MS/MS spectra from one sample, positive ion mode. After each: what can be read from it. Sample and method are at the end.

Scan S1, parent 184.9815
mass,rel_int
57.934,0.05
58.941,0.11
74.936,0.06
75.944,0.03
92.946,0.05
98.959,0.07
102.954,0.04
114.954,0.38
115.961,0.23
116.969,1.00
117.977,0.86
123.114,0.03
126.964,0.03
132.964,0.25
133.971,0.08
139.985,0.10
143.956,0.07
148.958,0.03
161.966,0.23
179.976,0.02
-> Likely inorganic or metal-containing ion. Confidence 0.80. RT 6.3 min.

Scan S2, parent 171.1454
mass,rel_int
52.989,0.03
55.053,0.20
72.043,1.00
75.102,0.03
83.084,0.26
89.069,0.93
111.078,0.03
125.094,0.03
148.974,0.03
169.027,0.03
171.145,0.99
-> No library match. No confident formula. RT 6.4 min.

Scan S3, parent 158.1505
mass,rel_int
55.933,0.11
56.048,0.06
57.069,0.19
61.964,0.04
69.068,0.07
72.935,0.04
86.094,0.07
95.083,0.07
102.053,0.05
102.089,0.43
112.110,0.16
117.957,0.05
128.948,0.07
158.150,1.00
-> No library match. No confident formula. Mass differences fit C2H6O to 112.110, C4H8 to 102.089. RT 6.3 min.

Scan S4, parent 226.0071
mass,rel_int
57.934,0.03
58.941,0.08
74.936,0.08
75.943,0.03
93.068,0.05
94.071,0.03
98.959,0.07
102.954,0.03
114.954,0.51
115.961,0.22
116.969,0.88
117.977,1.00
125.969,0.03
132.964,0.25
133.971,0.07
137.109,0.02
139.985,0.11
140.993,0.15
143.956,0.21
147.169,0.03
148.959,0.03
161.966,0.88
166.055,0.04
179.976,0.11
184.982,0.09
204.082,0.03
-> Likely inorganic or metal-containing ion. Confidence 0.80. RT 6.4 min.

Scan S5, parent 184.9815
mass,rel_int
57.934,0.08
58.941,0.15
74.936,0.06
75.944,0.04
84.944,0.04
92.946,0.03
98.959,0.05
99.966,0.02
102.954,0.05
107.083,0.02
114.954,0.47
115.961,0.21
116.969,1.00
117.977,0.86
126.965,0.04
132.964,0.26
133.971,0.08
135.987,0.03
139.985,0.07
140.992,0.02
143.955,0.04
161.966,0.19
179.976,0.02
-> Likely inorganic or metal-containing ion. Confidence 0.80. RT 6.4 min.

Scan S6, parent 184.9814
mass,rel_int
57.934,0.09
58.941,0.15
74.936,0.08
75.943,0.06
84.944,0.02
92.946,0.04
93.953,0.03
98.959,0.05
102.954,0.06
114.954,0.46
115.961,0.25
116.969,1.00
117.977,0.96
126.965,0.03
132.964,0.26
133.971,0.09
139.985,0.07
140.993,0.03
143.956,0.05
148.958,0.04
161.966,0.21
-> Likely inorganic or metal-containing ion. Confidence 0.80. RT 6.4 min.

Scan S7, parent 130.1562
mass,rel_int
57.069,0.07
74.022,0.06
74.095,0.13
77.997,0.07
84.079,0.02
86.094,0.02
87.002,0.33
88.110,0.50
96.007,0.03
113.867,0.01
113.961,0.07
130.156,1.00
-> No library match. No confident formula. Mass differences fit C3H6 to 88.110, C4H8 to 74.095. Fragments with one fitting formula: 57.069 C4H9+. RT 6.4 min.

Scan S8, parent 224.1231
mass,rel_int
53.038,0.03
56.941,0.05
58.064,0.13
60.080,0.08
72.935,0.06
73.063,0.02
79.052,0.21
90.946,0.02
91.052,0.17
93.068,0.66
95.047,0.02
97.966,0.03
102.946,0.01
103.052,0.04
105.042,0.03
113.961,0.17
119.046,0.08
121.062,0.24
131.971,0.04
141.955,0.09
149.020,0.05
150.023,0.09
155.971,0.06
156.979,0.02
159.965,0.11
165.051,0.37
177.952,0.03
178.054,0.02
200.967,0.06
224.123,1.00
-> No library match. No confident formula. Mass differences fit C3H9N to 165.051. Fragments with one fitting formula: 60.080 C3H10N+, 58.064 C3H8N+. RT 6.4 min.

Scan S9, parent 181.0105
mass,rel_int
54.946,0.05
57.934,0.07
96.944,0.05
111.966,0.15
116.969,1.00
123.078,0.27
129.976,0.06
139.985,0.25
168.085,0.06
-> Likely inorganic or metal-containing ion. Confidence 0.80. RT 6.4 min.

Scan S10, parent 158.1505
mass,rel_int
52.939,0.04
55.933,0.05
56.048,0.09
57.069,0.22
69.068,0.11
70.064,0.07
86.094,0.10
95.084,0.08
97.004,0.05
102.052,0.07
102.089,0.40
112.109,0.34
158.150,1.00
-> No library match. No confident formula. Mass differences fit C2H6O to 112.109, C4H8 to 102.089. Fragments with one fitting formula: 69.068 C5H9+. RT 6.4 min.

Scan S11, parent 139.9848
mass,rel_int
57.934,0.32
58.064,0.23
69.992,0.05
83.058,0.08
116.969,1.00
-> Likely inorganic or metal-containing ion. Confidence 0.80. RT 6.4 min.

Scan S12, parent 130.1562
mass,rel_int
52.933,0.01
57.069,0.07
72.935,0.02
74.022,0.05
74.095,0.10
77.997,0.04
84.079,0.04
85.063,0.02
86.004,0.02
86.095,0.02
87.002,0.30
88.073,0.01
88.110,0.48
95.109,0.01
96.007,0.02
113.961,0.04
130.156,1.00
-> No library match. No confident formula. Mass differences fit C3H6 to 88.110, C4H8 to 74.095. Fragments with one fitting formula: 57.069 C4H9+. RT 6.4 min.

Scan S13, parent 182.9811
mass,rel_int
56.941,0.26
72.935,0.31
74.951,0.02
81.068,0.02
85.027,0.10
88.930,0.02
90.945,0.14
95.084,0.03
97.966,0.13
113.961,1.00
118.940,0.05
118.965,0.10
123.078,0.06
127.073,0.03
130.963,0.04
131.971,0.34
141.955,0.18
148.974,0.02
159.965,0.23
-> Likely inorganic or metal-containing ion. Confidence 0.80. RT 6.4 min.

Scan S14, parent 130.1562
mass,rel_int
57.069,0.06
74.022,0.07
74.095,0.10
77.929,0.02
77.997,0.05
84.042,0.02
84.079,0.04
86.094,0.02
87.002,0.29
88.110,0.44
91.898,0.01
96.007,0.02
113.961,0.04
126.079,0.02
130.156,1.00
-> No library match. No confident formula. Mass differences fit C3H6 to 88.110, C4H8 to 74.095. Fragments with one fitting formula: 74.095 C4H12N+, 57.069 C4H9+. RT 6.3 min.

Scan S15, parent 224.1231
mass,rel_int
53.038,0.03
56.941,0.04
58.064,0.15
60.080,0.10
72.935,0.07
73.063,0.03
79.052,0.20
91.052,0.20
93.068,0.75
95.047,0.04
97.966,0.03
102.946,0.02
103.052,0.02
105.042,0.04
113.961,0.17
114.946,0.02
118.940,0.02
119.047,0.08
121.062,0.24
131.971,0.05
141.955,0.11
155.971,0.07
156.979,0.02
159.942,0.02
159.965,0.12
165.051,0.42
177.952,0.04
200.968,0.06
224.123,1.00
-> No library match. No confident formula. Mass differences fit C3H9N to 165.051. Fragments with one fitting formula: 60.080 C3H10N+, 58.064 C3H8N+. RT 6.4 min.

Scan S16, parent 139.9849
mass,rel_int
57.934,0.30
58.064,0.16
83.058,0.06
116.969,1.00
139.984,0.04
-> Likely inorganic or metal-containing ion. Confidence 0.80. RT 6.4 min.

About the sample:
Organism or sample type: Mus musculus
Mass spectrometer: Q Exactive
Project: Undernourished Mouse Metabolomics Protein Restriction
MassIVE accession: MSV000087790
